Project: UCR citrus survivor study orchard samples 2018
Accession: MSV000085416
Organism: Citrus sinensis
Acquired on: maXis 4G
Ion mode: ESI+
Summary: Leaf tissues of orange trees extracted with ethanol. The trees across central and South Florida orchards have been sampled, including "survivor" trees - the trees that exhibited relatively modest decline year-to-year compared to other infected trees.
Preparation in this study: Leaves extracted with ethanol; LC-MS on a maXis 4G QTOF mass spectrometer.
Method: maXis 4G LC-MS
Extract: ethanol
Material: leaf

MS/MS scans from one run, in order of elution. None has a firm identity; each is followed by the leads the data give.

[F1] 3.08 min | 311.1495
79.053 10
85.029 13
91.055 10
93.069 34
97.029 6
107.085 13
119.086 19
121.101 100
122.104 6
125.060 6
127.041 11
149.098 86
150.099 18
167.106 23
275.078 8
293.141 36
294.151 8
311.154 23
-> The ion is C16H23O6+. A better scan would help confirm this. (p = 0.97).
Peaks: 85.029 C4H5O2+ | 91.055 C7H7+ | 93.069 C7H9+ | 97.029 C5H5O2+ | 107.085 C8H11+ | 119.086 C9H11+ | 121.101 C9H13+ | 125.060 C7H9O2+ | 167.106 C10H15O2+

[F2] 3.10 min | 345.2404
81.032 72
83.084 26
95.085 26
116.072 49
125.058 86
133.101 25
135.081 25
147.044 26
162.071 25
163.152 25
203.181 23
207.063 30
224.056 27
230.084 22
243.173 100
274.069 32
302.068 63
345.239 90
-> Ion formula probably C20H34NaO3+.

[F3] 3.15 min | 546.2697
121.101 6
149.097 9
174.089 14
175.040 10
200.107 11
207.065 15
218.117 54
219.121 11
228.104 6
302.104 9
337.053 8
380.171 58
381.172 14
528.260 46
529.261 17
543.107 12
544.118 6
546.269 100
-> Ion formula probably C29H40NO9+. (p = 0.56).
Peaks: 121.101 C9H13+ | 149.097 C10H13O+ | 200.107 C13H14NO+ | 207.065 C11H11O4+ | 218.117 C13H16NO2+ | 380.171 C19H26NO7+ | 528.260 C29H38NO8+ loss of H2O | 546.269 precursor

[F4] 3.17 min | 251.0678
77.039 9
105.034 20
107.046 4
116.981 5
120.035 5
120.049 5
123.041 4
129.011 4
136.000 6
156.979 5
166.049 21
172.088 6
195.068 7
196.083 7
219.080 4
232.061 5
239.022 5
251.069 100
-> Ion formula probably C14H12NaO3+.

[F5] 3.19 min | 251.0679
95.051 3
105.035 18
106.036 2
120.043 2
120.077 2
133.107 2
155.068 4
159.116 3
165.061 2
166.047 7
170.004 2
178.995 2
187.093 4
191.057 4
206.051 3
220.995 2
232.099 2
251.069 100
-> Unknown.

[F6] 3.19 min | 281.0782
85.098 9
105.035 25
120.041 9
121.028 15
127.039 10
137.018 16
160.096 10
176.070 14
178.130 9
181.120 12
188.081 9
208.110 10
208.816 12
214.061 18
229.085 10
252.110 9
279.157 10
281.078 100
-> Ion formula probably C15H14NaO4+. A better scan would help confirm this.

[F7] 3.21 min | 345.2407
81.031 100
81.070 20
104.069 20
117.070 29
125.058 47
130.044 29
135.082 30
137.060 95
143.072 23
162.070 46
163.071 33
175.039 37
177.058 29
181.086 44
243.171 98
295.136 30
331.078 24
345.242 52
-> Fragments with one fitting formula: 137.060 C8H9O2+, 81.070 C6H9+.

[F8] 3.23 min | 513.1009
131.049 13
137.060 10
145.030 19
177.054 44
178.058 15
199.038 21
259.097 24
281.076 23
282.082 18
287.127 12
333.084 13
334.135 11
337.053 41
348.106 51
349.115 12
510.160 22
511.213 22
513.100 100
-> The ion is C23H22NaO12+.

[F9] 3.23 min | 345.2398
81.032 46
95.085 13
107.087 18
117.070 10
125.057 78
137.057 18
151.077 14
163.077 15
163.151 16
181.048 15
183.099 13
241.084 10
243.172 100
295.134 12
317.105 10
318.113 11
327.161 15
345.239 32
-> Ion formula probably C20H34NaO3+. (p = 0.59).
Peaks: 81.032 C3H6NaO+ | 95.085 C7H11+ | 117.070 C9H9+ | 125.057 C5H10NaO2+ | 137.057 C6H10NaO2+ | 183.099 C8H16NaO3+ | 243.172 C15H24NaO+ | 345.239 precursor

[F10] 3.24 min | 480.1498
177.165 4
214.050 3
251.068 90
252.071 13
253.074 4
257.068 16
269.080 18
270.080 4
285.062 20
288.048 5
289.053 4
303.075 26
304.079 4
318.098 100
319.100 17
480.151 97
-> C22H26NO11+; most likely C22H25NO11 as [M+H]+. No structure assigned. Class: Quinolines and derivatives. (p = 0.84).
Peaks: 257.068 C14H11NO4+• | 269.080 C16H13O4+ | 285.062 C15H11NO5+• | 318.098 C16H16NO6+ | 480.151 precursor

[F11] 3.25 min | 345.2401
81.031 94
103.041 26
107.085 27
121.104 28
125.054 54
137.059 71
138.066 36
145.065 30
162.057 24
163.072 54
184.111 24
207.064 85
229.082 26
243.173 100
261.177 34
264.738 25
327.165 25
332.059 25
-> Fragments with one fitting formula: 138.066 C6H8N3O+, 107.085 C8H11+.

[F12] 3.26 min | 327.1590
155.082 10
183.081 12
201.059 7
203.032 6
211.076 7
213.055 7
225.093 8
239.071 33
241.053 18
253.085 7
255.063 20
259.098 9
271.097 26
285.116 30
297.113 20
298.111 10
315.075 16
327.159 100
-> The ion is C20H23O4+. A better scan would help confirm this.

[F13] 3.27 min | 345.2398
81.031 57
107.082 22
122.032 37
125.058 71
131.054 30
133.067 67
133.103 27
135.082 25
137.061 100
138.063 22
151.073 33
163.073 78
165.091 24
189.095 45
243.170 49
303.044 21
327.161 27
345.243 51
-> Unknown.

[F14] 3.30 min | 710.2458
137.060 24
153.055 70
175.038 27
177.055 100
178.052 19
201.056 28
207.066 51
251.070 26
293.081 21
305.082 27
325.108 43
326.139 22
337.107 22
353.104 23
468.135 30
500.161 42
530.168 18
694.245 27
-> Fragments with one fitting formula: 153.055 C8H9O3+, 137.060 C8H9O2+.

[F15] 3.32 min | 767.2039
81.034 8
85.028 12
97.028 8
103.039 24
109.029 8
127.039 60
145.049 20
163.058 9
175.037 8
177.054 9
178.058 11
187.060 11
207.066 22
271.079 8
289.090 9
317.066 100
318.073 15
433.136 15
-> C34H39O20+; most likely C34H38O20 as [M+H]+. No structure assigned. (p = 0.83).
Candidates for C34H38O20 [M+H]+, with the chance of each: COc1cc(-c2oc3cc(O)cc(O)c3c(=O)c2OC2OC(COC(=O)CC(C)(O)CC(=O)O)C(O)C(O)C2OC2OC(C)C(=O)C(O)C2O)ccc1O (in silico), p=0.11 | something else, p=0.89
Peaks: 81.034 C5H5O+ | 85.028 C4H5O2+ | 97.028 C5H5O2+ | 103.039 C4H7O3+ | 109.029 C6H5O2+ | 127.039 C6H7O3+ | 145.049 C6H9O4+ | 177.054 C10H9O3+ | 187.060 C8H11O5+ | 317.066 C16H13O7+
